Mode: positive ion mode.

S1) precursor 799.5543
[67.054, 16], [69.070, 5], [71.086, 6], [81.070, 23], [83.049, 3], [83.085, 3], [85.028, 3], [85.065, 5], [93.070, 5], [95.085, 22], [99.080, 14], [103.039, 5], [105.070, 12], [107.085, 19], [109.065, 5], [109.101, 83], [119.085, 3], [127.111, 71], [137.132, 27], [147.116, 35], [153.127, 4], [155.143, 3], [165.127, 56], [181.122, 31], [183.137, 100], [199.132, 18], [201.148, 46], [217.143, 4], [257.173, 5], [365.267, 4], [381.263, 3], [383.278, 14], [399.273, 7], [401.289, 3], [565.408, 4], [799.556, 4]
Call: Small ions: 165.127 C11H17O+, 147.116 C11H15+, 137.132 C10H17+, 127.111 C8H15O+, 109.101 C8H13+, 107.085 C8H11+, 95.085 C7H11+, 81.070 C6H9+. Formula: undetermined. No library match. Retention 623 s.

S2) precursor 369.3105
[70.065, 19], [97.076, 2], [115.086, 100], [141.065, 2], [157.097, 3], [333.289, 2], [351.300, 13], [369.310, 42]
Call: Neutral losses: H2O to 351.300. Assigned ions: 351.300 C21H39N2O2+, 115.086 C5H11N2O+, 70.065 C4H8N+. Tentatively 3-hydroxyhexadecanoyl ornithine, CCCCCCCCCCCCCC(O)CC(=O)NC(CCCN)C(=O)O or a related isomer (C21H42N2O4, [M+H-H2O]+). Likely class: Carboxylic acids and derivatives. Retention 565 s.
Possible structures (probability): 6% 3-hydroxyhexadecanoyl ornithine, CCCCCCCCCCCCCC(O)CC(=O)NC(CCCN)C(=O)O as [M+H-H2O]+; 5% 3-hydroxy-N-[(3R)-2-oxopiperidin-3-yl]hexadecanamide, CCCCCCCCCCCCCC(O)CC(=O)NC1CCCNC1=O as [M+H]+; 89% other

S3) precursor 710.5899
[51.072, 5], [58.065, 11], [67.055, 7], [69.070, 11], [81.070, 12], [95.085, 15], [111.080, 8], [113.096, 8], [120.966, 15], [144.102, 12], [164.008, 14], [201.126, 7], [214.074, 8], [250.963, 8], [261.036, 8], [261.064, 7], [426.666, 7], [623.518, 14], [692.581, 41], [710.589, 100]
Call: Small ions: 144.102 C7H14NO2+, 113.096 C7H13O+, 111.080 C7H11O+, 95.085 C7H11+, 81.070 C6H9+, 69.070 C5H9+, 58.065 C3H8N+. Formula: undetermined. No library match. Retention 617 s.

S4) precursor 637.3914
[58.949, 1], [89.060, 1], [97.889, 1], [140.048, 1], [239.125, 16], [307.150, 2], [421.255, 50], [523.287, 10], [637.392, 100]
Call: Formula: undetermined. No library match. Retention 559 s.

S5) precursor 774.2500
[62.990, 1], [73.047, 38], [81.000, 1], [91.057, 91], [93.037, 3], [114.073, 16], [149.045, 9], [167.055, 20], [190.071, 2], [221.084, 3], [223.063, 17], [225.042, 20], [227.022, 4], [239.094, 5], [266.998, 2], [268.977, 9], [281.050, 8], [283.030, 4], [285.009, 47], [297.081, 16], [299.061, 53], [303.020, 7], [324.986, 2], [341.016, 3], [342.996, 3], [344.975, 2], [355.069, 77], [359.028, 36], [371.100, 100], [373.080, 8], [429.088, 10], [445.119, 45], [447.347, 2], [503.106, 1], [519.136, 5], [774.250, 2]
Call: Likely siloxane background ion. Retention 635 s.

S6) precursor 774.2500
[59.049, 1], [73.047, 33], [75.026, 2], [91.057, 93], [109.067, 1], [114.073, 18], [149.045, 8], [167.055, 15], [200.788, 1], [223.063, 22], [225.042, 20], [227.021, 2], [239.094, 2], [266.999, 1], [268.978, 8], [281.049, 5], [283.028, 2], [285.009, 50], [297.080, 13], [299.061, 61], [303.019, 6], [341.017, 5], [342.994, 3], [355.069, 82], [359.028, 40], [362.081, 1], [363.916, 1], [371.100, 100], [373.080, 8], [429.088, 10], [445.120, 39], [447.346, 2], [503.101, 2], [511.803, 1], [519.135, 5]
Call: Likely siloxane background ion. Retention 631 s.

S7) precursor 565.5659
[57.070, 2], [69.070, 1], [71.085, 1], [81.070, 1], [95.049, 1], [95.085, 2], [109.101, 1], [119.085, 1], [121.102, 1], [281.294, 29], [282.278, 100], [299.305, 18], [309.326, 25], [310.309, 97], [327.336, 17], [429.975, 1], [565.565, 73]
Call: Main product ions: 327.336 C20H43N2O+, 310.309 C20H40NO+, 309.326 C20H41N2+, 299.305 C18H39N2O+, 282.278 C18H36NO+, 281.294 C18H37N2+. [M+H]+ of C36H72N2O2; probably N-[2-(hexadecanoylamino)ethyl]octadecanamide, CCCCCCCCCCCCCCCCCC(=O)NCCNC(=O)CCCCCCCCCCCCCCC or a near isomer. Likely class: Fatty Acyls. Retention 641 s.
Possible structures for C36H72N2O2 [M+H]+ (probability): 73% N-[2-(hexadecanoylamino)ethyl]octadecanamide, CCCCCCCCCCCCCCCCCC(=O)NCCNC(=O)CCCCCCCCCCCCCCC; 27% other

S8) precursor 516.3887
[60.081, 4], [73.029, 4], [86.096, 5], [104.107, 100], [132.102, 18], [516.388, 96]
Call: Assigned ions: 132.102 C6H14NO2+, 104.107 C5H14NO+, 86.096 C5H12N+. Tentatively LDGCC 18:1, CCCCCCCCC=CCCCCCCCC(=O)OCC(O)COC(OCC[N+](C)(C)C)C(=O)[O-] or a related isomer (C28H53NO7, [M+H]+). Retention 575 s.
Possible structures for C28H53NO7 [M+H]+ (probability): 63% LDGCC 18:1, CCCCCCCCC=CCCCCCCCC(=O)OCC(O)COC(OCC[N+](C)(C)C)C(=O)[O-]; 37% other

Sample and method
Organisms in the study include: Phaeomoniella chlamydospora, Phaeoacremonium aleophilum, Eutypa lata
Acquired on: Q Exactive
Material: fungal culture extract
Study: Fungal Siderophores
